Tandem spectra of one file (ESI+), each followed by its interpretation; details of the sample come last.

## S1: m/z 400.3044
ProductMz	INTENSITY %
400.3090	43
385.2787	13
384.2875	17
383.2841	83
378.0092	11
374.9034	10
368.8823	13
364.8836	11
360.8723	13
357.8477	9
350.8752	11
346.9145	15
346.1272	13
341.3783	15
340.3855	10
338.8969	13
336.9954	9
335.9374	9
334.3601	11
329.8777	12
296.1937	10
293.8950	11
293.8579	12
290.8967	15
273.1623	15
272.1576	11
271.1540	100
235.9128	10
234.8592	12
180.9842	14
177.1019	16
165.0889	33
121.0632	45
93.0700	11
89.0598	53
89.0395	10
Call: Composition C22H42NO5+; not identified further. A better scan would help confirm this. Some main peaks are unassigned, so the spectrum may be mixed. It comes off at 7.5 min.

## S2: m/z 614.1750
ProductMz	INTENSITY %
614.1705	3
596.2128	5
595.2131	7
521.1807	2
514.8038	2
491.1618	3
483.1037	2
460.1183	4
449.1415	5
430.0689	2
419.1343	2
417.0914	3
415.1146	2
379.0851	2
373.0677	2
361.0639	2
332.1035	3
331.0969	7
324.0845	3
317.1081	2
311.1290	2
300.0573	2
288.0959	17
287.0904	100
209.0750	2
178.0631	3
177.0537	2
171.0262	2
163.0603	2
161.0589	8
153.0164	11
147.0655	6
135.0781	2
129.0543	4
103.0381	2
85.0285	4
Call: Formula candidates: C26H32NO16+, score 0.09. It comes off at 3.6 min.

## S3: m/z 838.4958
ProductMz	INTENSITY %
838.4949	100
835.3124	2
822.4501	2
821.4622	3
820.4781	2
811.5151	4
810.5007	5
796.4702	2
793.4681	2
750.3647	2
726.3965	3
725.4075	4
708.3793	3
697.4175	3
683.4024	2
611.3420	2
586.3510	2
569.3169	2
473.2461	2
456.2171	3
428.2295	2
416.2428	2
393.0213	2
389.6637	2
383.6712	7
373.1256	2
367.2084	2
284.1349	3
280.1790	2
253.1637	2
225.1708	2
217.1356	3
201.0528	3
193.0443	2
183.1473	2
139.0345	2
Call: Mass differences fit NH3 to 821.4622, H2O to 820.4781, CO to 810.5007, CH3NO to 793.4681. It comes off at 3.9 min.

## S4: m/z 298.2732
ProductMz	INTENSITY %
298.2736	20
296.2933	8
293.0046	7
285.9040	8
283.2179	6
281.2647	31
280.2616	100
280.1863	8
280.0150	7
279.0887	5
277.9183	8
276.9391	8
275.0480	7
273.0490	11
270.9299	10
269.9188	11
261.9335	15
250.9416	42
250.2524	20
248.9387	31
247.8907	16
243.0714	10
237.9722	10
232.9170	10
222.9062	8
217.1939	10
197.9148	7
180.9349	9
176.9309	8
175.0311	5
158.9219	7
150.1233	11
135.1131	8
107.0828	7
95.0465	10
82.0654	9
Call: Composition C18H36NO2+; not identified further. Some main peaks are unassigned, so the spectrum may be mixed. It comes off at 6.3 min.

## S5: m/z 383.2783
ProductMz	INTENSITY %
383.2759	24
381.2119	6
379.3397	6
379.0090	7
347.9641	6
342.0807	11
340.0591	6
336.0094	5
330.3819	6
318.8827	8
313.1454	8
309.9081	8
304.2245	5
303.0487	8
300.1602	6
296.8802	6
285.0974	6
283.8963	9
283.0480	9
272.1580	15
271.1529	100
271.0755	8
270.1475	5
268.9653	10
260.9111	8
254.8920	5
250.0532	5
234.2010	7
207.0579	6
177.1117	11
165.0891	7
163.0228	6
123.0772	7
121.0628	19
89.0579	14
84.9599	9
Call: Tentative composition C22H39O5+. Estimated probability 0.87. It comes off at 7.5 min.
Chance of each structure for C22H38O5 [M+H]+: Unoprostone, CCCCCCCC(=O)CCC1C(O)CC(O)C1CC=CCCCC(=O)O, p=25% | other, p=75%
Annotated peaks: 383.2759 C22H39O5+ (precursor) | 271.1529 C14H23O5+ | 165.0891 C10H13O2+

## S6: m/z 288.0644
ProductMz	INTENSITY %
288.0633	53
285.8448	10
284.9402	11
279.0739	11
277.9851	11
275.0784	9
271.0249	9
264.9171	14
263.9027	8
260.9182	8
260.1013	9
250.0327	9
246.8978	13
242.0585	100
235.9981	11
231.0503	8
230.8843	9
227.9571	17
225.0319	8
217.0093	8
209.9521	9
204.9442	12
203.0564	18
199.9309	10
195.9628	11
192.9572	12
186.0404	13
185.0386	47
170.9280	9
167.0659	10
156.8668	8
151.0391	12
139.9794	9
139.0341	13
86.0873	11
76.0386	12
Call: Tentative composition C10H14N3O5S+. Estimated probability 0.51. It comes off at 0.5 min.
Annotated peaks: 288.0633 C10H14N3O5S+ (precursor) | 242.0585 C9H12N3O3S+ (loss of CH2O2) | 225.0319 C9H9N2O3S+ (loss of CH5NO2) | 185.0386 C7H9N2O2S+ | 167.0659 C4H11N2O5+ | 151.0391 C8H7O3+ | 139.0341 C2H7N2O5+ | 76.0386 C2H6NO2+

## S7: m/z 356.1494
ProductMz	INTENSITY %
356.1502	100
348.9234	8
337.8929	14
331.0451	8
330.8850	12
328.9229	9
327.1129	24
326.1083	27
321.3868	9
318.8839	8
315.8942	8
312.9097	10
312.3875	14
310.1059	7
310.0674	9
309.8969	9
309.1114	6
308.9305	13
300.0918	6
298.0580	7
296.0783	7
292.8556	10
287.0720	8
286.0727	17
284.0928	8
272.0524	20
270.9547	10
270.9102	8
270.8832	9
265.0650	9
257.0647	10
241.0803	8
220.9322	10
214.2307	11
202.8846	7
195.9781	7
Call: Tentative composition C20H22NO5+. A better scan would help confirm this. It comes off at 6.5 min.

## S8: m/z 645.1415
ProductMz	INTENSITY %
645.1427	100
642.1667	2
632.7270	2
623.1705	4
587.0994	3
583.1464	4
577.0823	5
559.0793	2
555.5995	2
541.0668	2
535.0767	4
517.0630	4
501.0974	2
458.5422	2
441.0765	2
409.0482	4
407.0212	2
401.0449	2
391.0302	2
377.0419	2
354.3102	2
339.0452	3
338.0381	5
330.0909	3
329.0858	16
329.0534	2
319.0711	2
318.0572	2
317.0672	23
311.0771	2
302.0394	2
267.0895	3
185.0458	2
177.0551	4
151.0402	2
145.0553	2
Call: Tentatively COc1cc(-c2oc3cc(O)cc(O)c3c(=O)c2OC2OC(COC(=O)CC(C)(O)CC(=O)O)C(O)C(O)C2O)ccc1O or a related isomer (C28H30O16, [M+Na]+). Estimated probability 0.51. It comes off at 3.0 min.
Chance of each structure for C28H30O16 [M+Na]+: COc1cc(-c2oc3cc(O)cc(O)c3c(=O)c2OC2OC(COC(=O)CC(C)(O)CC(=O)O)C(O)C(O)C2O)ccc1O, p=15% | other, p=85%
Annotated peaks: 645.1427 C28H30NaO16+ (precursor) | 517.0630 C23H17O14+ | 409.0482 C19H14NaO9+ | 401.0449 C17H14NaO10+ | 317.0672 C16H13O7+ | 311.0771 C14H15O8+ | 177.0551 C10H9O3+

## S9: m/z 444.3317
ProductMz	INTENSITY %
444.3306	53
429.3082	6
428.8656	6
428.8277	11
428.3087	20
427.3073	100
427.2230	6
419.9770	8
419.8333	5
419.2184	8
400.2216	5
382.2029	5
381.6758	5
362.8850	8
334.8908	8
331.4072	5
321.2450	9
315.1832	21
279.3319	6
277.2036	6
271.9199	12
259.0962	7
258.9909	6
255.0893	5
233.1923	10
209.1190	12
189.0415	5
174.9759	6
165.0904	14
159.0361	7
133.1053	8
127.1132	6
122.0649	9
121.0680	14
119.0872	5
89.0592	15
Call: Likely CC(C)(C)CC(C)(C)c1ccc(OCCOCCOCCOCCOCCO)cc1 (C24H42O6, [M+NH4]+). Likely class: Benzene and substituted derivatives. A better scan would help confirm this. Estimated probability 0.70. It comes off at 7.5 min.
Chance of each structure for C24H42O6 [M+NH4]+: CC(C)(C)CC(C)(C)c1ccc(OCCOCCOCCOCCOCCO)cc1, p=70% | CCCCCC(C)(C)c1ccc(OCCOCCOCCOCCOCCO)cc1, p=5% | other, p=25%
Annotated peaks: 444.3306 C24H46NO6+ (precursor) | 427.3073 C24H43O6+ (loss of NH3) | 165.0904 C10H13O2+

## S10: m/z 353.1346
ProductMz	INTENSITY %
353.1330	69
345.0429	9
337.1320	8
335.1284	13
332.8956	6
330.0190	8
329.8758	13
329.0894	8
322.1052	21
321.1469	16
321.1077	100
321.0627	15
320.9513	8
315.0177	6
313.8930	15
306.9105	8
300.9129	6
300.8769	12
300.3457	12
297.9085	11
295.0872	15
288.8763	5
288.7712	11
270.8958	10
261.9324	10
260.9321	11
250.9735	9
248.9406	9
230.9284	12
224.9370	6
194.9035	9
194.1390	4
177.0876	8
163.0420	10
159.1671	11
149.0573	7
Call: Tentative composition C19H22NaO5+. A better scan would help confirm this. It comes off at 6.0 min.

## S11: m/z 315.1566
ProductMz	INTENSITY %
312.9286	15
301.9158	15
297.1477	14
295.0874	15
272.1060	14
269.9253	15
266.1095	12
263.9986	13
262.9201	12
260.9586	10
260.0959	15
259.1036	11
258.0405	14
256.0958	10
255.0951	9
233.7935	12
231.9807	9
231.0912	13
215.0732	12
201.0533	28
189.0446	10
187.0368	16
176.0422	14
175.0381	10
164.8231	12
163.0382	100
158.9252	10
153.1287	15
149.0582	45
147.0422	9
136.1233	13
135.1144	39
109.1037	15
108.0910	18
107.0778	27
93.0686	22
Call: Composition C19H23O4+; not identified further. A better scan would help confirm this. Some main peaks are unassigned, so the spectrum may be mixed. It comes off at 5.7 min.

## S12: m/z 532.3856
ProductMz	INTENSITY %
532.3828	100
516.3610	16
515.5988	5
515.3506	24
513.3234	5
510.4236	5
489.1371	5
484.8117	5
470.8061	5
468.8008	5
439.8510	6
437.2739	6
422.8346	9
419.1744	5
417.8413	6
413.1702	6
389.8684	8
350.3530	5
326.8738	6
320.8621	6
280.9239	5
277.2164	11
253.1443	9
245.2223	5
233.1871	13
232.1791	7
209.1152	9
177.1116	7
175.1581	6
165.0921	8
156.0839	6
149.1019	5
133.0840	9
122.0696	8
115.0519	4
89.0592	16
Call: Composition C28H54NO8+; not identified further. A better scan would help confirm this. It comes off at 7.5 min.

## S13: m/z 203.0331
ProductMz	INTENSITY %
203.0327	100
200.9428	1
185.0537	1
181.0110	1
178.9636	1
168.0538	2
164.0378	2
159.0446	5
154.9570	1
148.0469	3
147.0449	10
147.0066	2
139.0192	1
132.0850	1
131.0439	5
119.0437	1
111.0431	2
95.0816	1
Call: Tentatively Bergaptol, O=c1ccc2c(O)c3ccoc3cc2o1 or a related isomer (C11H6O4, [M+H]+). It comes off at 6.7 min.

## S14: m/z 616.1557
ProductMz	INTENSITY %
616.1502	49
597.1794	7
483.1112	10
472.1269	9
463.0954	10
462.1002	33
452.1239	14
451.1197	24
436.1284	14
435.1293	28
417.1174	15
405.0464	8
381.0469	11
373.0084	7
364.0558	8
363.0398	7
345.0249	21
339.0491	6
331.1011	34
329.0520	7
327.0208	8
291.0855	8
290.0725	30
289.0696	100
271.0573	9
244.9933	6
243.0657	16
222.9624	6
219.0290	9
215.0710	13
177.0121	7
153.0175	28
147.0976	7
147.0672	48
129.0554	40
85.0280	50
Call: Small ions: 85.0280 C4H5O2+. Formula candidates: C25H30NO17+, score 0.08. It comes off at 1.7 min.

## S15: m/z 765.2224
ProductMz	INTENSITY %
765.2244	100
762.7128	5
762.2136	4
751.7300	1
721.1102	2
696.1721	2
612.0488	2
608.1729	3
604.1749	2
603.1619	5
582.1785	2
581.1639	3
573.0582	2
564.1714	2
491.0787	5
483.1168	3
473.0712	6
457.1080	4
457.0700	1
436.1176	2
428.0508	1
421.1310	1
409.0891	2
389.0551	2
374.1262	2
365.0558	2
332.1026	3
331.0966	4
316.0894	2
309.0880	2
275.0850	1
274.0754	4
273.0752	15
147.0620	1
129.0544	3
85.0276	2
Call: Tentative composition C33H42NaO19+. Likely class: Flavonoids. Estimated probability 0.65. It comes off at 1.9 min.
Annotated peaks: 765.2244 C33H42NaO19+ (precursor) | 603.1619 C27H32NaO14+ | 483.1168 C14H27O18+ | 457.0700 C20H18NaO11+ | 273.0752 C15H13O5+ | 129.0544 C6H9O3+ | 85.0276 C4H5O2+

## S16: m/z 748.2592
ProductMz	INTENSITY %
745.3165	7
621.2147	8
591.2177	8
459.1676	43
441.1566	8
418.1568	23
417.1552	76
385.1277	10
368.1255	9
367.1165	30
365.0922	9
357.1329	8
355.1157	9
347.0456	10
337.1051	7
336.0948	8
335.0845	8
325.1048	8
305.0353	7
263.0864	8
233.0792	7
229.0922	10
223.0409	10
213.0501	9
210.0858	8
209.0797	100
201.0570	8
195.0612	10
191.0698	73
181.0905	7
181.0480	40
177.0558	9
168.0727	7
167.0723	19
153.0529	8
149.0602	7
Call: Tentative composition C32H46NO19+. A better scan would help confirm this. Estimated probability 0.79. It comes off at 3.1 min.
Annotated peaks: 621.2147 C30H37O14+ | 459.1676 C17H31O14+ | 441.1566 C17H29O13+ | 385.1277 C21H21O7+ | 368.1255 C24H18NO3+ | 367.1165 C21H19O6+ | 357.1329 C20H21O6+ | 355.1157 C20H19O6+ | 337.1051 C20H17O5+ | 325.1048 C19H17O5+ | 263.0864 C21H11+ | 233.0792 C13H13O4+ | 229.0922 C7H17O8+ | 209.0797 C11H13O4+ | 191.0698 C11H11O3+ | 181.0480 C9H9O4+ | 153.0529 C8H9O3+ | 149.0602 C9H9O2+

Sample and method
Organism: Citrus sinensis
Instrument: maXis 4G
Preparation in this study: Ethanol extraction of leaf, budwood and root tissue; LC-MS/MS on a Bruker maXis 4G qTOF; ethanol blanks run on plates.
Setting: orchard grove
Health: Sick
Material: Budwood
Extract: ethanol
Strain: Ruby Red scion
Genotype: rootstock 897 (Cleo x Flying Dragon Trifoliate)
Disease rating: 4
Title: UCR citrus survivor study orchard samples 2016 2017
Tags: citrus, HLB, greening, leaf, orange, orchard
